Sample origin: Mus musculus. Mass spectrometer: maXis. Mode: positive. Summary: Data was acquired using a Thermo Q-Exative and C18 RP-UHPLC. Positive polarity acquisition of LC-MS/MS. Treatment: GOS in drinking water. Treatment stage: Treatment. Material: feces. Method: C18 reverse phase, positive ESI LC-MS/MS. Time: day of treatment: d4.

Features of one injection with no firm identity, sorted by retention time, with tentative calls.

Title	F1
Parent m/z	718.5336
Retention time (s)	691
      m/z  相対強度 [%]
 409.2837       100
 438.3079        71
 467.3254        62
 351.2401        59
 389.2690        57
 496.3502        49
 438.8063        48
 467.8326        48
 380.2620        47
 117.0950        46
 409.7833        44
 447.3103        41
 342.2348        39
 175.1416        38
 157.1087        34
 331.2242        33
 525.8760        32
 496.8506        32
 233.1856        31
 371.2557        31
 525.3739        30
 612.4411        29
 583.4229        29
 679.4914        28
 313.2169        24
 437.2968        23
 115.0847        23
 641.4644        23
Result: Best ion formula, uncertain: C39H77NO8P+. This scan alone may not settle the call.

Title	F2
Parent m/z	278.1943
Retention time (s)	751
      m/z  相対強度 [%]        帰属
 191.0894       100 C12H15S+ (C5H13N lost)
 218.1145        48
 105.0695        33 C8H9+ (C9H19NS lost)
 205.1032        29 C13H17S+ (C4H11N lost)
 178.0809        28 C11H14S+•
 165.0717        25
 103.0550        24 C8H7+ (C9H21NS lost)
 117.0701        24 C9H9+ (C8H19NS lost)
 179.0891        23 C11H15S+ (C6H13N lost)
 203.0873        21
 149.0297        19
  91.0544        18 C7H7+ (C10H21NS lost)
 129.0747        18
 233.1346        18 C15H21S+ (C2H7N lost)
 217.1091        17
 278.1953        15 precursor
 192.0928        14
 206.1082        13
 118.0776        12 C9H10+•
 204.0954        11 C13H16S+•
 141.0730        11 C8H13S+ (C9H15N lost)
 246.1510        11
  95.0882        11
 245.1197        11
 130.0730        10
 155.0840        10
 125.9719        10
 180.0899        10
Result: Best ion formula, uncertain: C17H28NS+.

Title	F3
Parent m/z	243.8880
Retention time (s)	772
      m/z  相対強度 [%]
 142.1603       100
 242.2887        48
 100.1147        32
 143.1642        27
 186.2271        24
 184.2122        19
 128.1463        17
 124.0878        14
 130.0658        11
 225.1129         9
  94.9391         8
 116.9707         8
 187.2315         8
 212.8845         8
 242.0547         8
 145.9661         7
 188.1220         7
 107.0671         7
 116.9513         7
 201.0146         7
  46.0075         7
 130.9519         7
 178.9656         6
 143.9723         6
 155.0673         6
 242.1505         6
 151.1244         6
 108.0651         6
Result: No confident formula. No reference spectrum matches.

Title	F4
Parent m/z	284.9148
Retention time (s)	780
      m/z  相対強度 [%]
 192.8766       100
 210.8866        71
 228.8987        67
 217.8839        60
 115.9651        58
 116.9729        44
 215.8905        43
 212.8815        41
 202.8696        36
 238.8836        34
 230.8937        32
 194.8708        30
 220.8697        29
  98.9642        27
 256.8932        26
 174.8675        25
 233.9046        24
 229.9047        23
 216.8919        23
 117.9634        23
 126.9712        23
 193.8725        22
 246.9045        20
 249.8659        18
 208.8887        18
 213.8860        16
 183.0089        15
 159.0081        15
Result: Reads as inorganic or metal-containing ion. This scan alone may not settle the call.

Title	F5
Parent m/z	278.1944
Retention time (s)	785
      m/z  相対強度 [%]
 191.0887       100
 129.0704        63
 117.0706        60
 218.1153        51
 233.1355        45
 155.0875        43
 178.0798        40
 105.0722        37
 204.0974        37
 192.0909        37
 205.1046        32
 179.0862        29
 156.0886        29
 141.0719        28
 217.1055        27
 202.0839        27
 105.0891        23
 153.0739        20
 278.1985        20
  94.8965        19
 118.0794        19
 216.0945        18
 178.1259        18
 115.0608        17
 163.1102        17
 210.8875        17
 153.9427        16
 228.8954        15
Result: Losses from the precursor: C2H7N to 233.1355. Ranked ion formulas (unconfirmed): C17H28NS+ (51% of fragment height). Top candidate: [M+H]+ of C17H27NS. Assuming C17H28NS+: main product ions: 233.1355 C15H21S+, 205.1046 C13H17S+, 191.0887 C12H15S+, 153.0739 C9H13S+, 129.0704 C10H9+, 117.0706 C9H9+, 105.0722 C5H13S+. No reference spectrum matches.

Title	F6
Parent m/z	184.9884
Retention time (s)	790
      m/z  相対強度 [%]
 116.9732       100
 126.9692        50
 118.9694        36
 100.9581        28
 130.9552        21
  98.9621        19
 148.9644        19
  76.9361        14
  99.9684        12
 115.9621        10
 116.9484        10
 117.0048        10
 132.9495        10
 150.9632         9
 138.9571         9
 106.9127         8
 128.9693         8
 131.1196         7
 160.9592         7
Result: Reads as inorganic or metal-containing ion. This scan alone may not settle the call.

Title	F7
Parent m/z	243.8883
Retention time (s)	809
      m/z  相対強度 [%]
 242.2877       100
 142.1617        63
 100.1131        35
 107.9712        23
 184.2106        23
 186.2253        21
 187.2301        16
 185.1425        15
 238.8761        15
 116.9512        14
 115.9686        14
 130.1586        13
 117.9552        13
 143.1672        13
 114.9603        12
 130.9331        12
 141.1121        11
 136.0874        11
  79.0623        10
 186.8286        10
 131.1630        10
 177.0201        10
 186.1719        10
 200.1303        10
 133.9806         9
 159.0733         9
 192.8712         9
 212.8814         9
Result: No confident formula. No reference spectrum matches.

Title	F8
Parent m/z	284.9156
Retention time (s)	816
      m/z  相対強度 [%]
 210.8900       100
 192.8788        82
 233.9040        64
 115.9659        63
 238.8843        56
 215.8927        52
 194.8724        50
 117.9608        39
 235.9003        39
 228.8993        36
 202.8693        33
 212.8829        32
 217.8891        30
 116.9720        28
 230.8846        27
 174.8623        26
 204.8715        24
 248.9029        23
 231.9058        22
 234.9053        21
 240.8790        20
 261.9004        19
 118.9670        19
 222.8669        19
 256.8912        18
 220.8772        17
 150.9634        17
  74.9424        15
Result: Reads as inorganic or metal-containing ion. This scan alone may not settle the call.

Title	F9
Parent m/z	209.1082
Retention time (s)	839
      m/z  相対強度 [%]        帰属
 106.0644       100 C7H8N+ (C7H5N lost)
 209.1062        42 precursor
 150.0677        27
 124.0855        19
 117.0615        17
 137.1127        11
 150.0221        11
 141.0678        10
 107.0718        10
  94.0392        10
 137.0498         9
 148.0926         9
 170.1960         9
 131.0632         9
 120.0834         9
 109.0972         8
 151.0782         8
 182.0775         8
 194.0971         8
 163.0346         7
 100.1124         7
 111.0599         6
 139.9603         5
 107.0574         5
  95.0870         5
 104.0459         5
 109.0169         4
Result: Likely formula C14H12N2 ([M+H]+, ion C14H13N2+). This scan alone may not settle the call.
Chance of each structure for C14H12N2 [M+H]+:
- dibenzylidenehydrazine, C(=NN=Cc1ccccc1)c1ccccc1 (0.25)
- not listed (0.75)

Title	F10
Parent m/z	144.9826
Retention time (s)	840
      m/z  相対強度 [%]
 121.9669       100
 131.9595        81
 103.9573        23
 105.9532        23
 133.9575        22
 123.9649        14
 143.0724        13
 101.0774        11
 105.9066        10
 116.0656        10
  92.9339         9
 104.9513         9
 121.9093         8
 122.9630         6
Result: Probably not a sample metabolite as such: iron adduct ion, FeC3H7NO2+.

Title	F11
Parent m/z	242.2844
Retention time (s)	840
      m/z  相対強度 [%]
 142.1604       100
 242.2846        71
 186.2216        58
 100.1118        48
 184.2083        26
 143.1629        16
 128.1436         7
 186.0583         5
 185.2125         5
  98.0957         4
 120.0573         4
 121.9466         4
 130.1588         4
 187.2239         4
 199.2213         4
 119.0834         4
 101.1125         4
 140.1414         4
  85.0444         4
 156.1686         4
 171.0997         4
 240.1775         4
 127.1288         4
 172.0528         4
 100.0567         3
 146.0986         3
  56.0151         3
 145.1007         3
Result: Composition C16H36N+; not identified further. This scan alone may not settle the call.

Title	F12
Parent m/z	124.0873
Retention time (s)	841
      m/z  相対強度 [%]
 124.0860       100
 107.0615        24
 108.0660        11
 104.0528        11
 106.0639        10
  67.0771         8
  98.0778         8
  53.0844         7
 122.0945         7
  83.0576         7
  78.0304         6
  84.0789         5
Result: Likely formula C6H9N3 ([M+H]+, ion C6H10N3+).
